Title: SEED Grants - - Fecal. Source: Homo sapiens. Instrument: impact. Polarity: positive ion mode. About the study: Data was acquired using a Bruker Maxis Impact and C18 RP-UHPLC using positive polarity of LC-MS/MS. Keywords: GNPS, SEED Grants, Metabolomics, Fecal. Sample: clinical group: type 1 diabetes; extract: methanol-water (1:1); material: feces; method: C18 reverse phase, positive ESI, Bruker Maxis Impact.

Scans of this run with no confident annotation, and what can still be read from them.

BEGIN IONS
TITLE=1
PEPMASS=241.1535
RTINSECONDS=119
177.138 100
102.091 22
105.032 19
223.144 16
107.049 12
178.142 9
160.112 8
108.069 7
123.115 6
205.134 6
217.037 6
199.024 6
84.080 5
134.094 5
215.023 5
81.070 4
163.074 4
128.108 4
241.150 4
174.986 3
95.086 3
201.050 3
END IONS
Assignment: Mass differences fit CH2O2 + H2O to 177.138. Ranked ion formulas (unconfirmed): C12H21N2O3+ (82% of fragment height). Top candidate: [M+H]+ of C12H20N2O3. Under C12H21N2O3+: peaks explained: 223.144 C12H19N2O2+, 205.134 C12H17N2O+, 177.138 C11H17N2+, 160.112 C11H14N+, 107.049 C7H7O+, 105.032 C7H5O+, 102.091 C5H12NO+, 84.080 C5H10N+, 81.070 C6H9+. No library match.

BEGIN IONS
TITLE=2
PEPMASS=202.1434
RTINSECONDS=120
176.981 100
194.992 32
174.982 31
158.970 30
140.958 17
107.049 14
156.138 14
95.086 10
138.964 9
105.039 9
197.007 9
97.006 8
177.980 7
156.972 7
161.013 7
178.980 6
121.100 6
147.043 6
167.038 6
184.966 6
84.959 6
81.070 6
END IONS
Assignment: Ion formula probably C10H20NO3+. This scan alone may not settle the call. Some main peaks are unassigned, so the spectrum may be mixed.

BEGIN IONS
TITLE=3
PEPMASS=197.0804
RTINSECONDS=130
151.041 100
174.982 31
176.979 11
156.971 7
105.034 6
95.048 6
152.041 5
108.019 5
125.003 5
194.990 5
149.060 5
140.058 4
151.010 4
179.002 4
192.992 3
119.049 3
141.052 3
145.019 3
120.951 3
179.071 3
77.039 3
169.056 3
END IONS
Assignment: Ion formula probably C10H13O4+. (p = 0.64).
Candidates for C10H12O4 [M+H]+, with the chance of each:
- 0.29 Ethyl vanillate, CCOC(=O)c1ccc(O)c(OC)c1
- 0.71 not listed
Fragment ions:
- 151.041 = C8H7O3+
- 149.060 = C9H9O2+
- 105.034 = C7H5O+
- 95.048 = C6H7O+

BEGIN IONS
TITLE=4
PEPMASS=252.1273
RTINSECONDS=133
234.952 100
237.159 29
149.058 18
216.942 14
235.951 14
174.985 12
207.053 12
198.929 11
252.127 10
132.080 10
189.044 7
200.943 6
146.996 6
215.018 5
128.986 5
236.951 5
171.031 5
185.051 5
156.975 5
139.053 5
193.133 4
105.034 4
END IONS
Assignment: Ion formula probably C13H18NO4+. This scan alone may not settle the call. Some main peaks are unassigned, so the spectrum may be mixed.

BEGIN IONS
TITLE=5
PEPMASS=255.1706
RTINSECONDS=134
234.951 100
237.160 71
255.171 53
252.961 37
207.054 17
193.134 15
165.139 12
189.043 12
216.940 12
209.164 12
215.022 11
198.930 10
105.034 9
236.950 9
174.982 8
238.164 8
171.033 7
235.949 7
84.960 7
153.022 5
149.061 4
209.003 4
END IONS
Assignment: Ion formula C13H23N2O3+; adduct and structure open. This scan alone may not settle the call. Some main peaks are unassigned, so the spectrum may be mixed.

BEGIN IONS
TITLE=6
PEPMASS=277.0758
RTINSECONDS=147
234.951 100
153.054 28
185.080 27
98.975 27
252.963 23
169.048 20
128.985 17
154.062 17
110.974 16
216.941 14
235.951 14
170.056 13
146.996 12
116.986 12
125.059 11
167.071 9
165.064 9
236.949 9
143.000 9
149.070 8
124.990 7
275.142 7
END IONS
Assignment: Ion formula probably C12H13N4O2S+. This scan alone may not settle the call. Some main peaks are unassigned, so the spectrum may be mixed.

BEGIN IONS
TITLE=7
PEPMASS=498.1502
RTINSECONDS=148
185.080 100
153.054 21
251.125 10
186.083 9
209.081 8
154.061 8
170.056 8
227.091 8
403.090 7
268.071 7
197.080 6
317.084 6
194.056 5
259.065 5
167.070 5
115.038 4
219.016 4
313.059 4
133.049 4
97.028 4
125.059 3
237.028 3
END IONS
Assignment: No confident formula. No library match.

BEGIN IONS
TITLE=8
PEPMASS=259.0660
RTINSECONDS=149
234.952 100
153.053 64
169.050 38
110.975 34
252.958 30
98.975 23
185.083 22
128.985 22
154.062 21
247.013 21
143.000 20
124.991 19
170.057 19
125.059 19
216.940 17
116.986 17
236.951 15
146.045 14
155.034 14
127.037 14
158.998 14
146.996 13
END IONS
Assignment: Reads as calcium adduct ion (CaC8H17N3O2S+). (p = 0.54)

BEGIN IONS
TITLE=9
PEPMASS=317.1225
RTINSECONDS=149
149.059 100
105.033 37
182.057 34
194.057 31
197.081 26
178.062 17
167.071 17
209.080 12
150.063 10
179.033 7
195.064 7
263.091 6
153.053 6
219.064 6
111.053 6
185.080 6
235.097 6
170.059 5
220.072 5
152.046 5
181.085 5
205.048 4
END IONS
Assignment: Ion formula probably C14H21O8+. This spectrum alone may not be enough to confirm it. (p = 0.54).
Fragment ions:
- 263.091 = C14H15O5+
- 235.097 = C13H15O4+
- 219.064 = C12H11O4+
- 209.080 = C11H13O4+
- 205.048 = C11H9O4+
- 197.081 = C10H13O4+
- 195.064 = C10H11O4+
- 185.080 = C9H13O4+
- 181.085 = C10H13O3+
- 167.071 = C9H11O3+
- 149.059 = C9H9O2+
- 105.033 = C7H5O+

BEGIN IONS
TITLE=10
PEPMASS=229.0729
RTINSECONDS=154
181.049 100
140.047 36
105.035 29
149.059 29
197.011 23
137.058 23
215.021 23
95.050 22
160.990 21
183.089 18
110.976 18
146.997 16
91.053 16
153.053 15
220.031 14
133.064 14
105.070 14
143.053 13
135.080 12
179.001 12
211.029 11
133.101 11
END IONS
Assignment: Ranked ion formulas (unconfirmed): C10H13O6+ (54% of fragment height). Top candidate: [M+H]+ of C10H12O6. Under C10H13O6+: peaks explained: 181.049 C9H9O4+, 153.053 C8H9O3+, 149.059 C9H9O2+, 133.064 C9H9O+, 105.070 C8H9+, 105.035 C7H5O+, 95.050 C6H7O+, 91.053 C7H7+. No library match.

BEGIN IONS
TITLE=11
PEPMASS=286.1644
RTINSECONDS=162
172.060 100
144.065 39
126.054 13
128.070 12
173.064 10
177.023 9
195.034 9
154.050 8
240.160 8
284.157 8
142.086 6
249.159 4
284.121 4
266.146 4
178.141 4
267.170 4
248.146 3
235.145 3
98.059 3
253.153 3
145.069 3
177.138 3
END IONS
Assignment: Ion C14H24NO5+, likely [M+H]+ of C14H23NO5; structure open. (p = 0.83).
Fragment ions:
- 240.160 = C13H22NO3+
- 172.060 = C7H10NO4+
- 154.050 = C7H8NO3+
- 144.065 = C6H10NO3+
- 142.086 = C7H12NO2+
- 128.070 = C6H10NO2+
- 126.054 = C6H8NO2+

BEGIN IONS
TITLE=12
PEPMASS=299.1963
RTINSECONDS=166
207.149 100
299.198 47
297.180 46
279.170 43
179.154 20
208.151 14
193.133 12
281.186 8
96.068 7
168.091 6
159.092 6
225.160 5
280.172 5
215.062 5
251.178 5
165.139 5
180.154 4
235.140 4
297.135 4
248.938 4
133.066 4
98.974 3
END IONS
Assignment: Ion formula probably C15H27N2O4+. (p = 0.77).
Fragment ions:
- 299.198 = C15H27N2O4+ precursor
- 281.186 = C15H25N2O3+
- 251.178 = C14H23N2O2+
- 225.160 = C12H21N2O2+
- 207.149 = C12H19N2O+
- 193.133 = C11H17N2O+
- 179.154 = C11H19N2+
- 165.139 = C10H17N2+
- 159.092 = C10H11N2+

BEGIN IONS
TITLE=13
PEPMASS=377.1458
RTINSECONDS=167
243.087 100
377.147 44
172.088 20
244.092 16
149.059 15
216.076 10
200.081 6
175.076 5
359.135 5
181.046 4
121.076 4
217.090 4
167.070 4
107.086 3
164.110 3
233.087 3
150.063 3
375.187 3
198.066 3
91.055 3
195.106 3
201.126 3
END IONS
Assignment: Tentatively Riboflavin, Cc1cc2nc3c(=O)[nH]c(=O)nc-3n(CC(O)C(O)C(O)CO)c2cc1C (C17H20N4O6, [M+H]+). Class: Pteridines and derivatives. This scan alone may not settle the call. (p = 0.68).
Candidates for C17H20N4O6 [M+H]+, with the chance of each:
- 0.68 Riboflavin, Cc1cc2nc3c(=O)[nH]c(=O)nc-3n(CC(O)C(O)C(O)CO)c2cc1C
- 0.06 Cc1cc2nc(-c3nnco3)c(=O)n(CC(O)C(O)C(O)CO)c2cc1C
- 0.04 Cc1cc2nc3[nH]c(=O)n(CC(O)C(O)C(O)CO)c(=O)c3nc2cc1C
- 0.03 Cc1cccc2c1nc1c(=O)n(C)c(=O)nc-1n2CC(O)C(O)C(O)CO
- 0.19 not listed
Fragment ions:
- 377.147 = C17H21N4O6+ precursor
- 359.135 = C17H19N4O5+
- 216.076 = C11H10N3O2+
- 200.081 = C11H10N3O+
- 175.076 = C11H11O2+
- 172.088 = C10H10N3+

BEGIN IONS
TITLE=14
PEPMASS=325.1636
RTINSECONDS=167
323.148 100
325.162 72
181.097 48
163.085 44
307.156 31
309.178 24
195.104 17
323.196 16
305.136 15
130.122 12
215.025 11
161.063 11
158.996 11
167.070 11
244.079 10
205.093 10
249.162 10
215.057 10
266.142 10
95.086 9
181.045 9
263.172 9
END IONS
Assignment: Ion formula probably C15H26NaO6+. This spectrum alone may not be enough to confirm it.

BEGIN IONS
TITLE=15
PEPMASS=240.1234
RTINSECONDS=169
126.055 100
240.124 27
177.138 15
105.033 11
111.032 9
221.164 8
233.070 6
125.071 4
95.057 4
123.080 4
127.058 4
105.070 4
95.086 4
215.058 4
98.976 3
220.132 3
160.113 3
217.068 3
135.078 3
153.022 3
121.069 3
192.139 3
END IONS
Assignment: Ion formula probably C12H18NO4+. This scan alone may not settle the call. (p = 0.73).
Fragment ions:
- 240.124 = C12H18NO4+ precursor
- 126.055 = C6H8NO2+
- 123.080 = C8H11O+
- 105.070 = C8H9+
- 105.033 = C7H5O+

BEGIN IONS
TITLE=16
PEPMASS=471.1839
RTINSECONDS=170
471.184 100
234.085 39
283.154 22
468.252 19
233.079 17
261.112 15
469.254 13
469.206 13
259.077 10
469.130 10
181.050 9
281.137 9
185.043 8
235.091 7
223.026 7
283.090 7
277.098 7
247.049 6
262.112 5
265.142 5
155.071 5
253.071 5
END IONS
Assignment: Ion C20H32NaO11+, likely [M+Na]+ of C20H32O11; structure open. This scan alone may not settle the call. (p = 0.93).
Candidates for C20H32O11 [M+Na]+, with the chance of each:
- 0.15 COc1cc(CCCO)cc(OC)c1OC(CO)COC1OC(CO)C(O)C(O)C1O (in silico)
- 0.08 COc1cc(OC(CO)COC2OC(CO)C(O)C(O)C2O)c(OC)cc1CCCO
- 0.77 not listed
Fragment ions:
- 471.184 = C20H32NaO11+ precursor
- 261.112 = C13H18NaO4+
- 223.026 = C10H7O6+
- 185.043 = C6H10NaO5+
- 181.050 = C9H9O4+
- 155.071 = C8H11O3+

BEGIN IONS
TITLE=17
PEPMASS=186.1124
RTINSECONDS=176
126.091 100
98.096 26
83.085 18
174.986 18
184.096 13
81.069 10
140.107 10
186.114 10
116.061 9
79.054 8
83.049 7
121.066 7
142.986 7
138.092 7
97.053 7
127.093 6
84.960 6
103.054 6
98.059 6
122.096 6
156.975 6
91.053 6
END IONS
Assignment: Ion C9H16NO3+, likely [M+H]+ of C9H15NO3; structure open. This scan alone may not settle the call. (p = 0.91).
Fragment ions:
- 186.114 = C9H16NO3+ precursor
- 140.107 = C8H14NO+
- 138.092 = C8H12NO+
- 126.091 = C7H12NO+
- 122.096 = C8H12N+
- 121.066 = C8H9O+
- 103.054 = C8H7+
- 98.096 = C6H12N+
- 98.059 = C5H8NO+
- 91.053 = C7H7+
- 83.085 = C6H11+
- 83.049 = C5H7O+
- 81.069 = C6H9+
- 79.054 = C6H7+

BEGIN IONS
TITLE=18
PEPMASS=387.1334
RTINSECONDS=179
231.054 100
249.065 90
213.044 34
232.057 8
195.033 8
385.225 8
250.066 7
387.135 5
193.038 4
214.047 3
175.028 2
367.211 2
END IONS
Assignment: Ranked ion formulas (unconfirmed): C18H19N4O6+ (87% of fragment height). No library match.

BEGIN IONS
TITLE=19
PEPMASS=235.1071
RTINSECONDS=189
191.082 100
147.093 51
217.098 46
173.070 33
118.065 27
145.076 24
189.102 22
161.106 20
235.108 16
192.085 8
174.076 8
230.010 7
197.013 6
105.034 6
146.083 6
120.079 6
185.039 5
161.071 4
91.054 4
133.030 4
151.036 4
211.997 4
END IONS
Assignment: Tentatively 4-(2-hydroxyethyl)-6,7-dimethyl-1H-quinoxaline-2,3-dione, Cc1cc2[nH]c(=O)c(=O)n(CCO)c2cc1C (C12H14N2O3, [M+H]+). (p = 0.57).
Candidates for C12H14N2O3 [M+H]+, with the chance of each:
- 0.57 4-(2-hydroxyethyl)-6,7-dimethyl-1H-quinoxaline-2,3-dione, Cc1cc2[nH]c(=O)c(=O)n(CCO)c2cc1C
- 0.43 not listed
Fragment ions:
- 235.108 = C12H15N2O3+ precursor
- 217.098 = C12H13N2O2+
- 191.082 = C10H11N2O2+
- 189.102 = C11H13N2O+
- 173.070 = C10H9N2O+
- 161.106 = C10H13N2+
- 161.071 = C9H9N2O+
- 147.093 = C9H11N2+
- 146.083 = C6H12NO3+
- 145.076 = C9H9N2+
- 133.030 = C8H5O2+
- 120.079 = C8H10N+
- 118.065 = C8H8N+
- 105.034 = C7H5O+
- 91.054 = C7H7+

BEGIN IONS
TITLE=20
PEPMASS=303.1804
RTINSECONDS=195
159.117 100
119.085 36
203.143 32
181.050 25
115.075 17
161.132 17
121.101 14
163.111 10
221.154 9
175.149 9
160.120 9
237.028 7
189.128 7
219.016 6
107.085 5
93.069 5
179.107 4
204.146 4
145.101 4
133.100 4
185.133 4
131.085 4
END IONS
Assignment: Ion formula probably C15H27O6+. (p = 0.75).
Fragment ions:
- 221.154 = C14H21O2+
- 203.143 = C14H19O+
- 189.128 = C13H17O+
- 185.133 = C14H17+
- 175.149 = C13H19+
- 163.111 = C11H15O+
- 161.132 = C12H17+
- 159.117 = C12H15+
- 145.101 = C11H13+
- 133.100 = C10H13+
- 121.101 = C9H13+
- 119.085 = C9H11+
- 115.075 = C6H11O2+
- 107.085 = C8H11+
- 93.069 = C7H9+

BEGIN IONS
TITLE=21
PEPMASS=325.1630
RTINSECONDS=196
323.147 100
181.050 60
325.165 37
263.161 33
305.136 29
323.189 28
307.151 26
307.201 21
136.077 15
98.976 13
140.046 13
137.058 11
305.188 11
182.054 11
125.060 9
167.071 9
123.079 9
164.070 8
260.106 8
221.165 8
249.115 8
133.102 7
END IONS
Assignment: Ion formula probably C15H26NaO6+. Another ion of the same compound would help confirm this.

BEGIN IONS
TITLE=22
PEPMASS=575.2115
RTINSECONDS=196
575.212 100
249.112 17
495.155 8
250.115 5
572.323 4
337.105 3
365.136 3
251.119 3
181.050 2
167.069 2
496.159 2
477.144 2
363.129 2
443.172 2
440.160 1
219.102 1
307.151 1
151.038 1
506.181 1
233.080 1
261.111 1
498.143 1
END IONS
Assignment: [M+Na]+ of C27H36O12; probably Lyoniside, COc1cc(C2c3c(cc(OC)c(O)c3OC)CC(CO)C2COC2OCC(O)C(O)C2O)cc(OC)c1O or a near isomer. (p = 0.79).
Candidates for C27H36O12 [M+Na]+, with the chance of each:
- 0.25 Lyoniside, COc1cc(C2c3c(cc(OC)c(O)c3OC)CC(CO)C2COC2OCC(O)C(O)C2O)cc(OC)c1O
- 0.05 COc1cc(C2c3c(cc(OC)c(OC4OCC(O)C(O)C4O)c3OC)CC(CO)C2CO)cc(OC)c1O
- 0.70 not listed
Fragment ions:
- 575.212 = C27H36NaO12+ precursor
- 495.155 = C23H27O12+
- 365.136 = C20H22NaO5+
- 337.105 = C18H18NaO5+
